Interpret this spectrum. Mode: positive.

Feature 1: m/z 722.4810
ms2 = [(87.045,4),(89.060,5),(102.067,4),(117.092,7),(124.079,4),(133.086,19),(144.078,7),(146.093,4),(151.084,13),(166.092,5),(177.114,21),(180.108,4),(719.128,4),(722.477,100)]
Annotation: By mass alone: 89.060 C4H9O2+, 87.045 C4H7O2+. Often a marker: 89.060 (polyethylene glycol unit); isomers are possible. No formula scored well. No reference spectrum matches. Retention time: 8.0 min.

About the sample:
Sample origin: Bacillus subtilis with Zea mays
Mass spectrometer: maXis
Preparation in this study: Rhizosphere extracted with 80% methanol; maXis QTOF, C18 column, positive mode, 5 µL injection.
Run details: extract: 80% methanol; material: maize rhizosphere; treatment: Bacillus subtilis inoculation; method: C18 column, positive mode, maXis
Dataset: 2015 10 05 BacilliInteractions
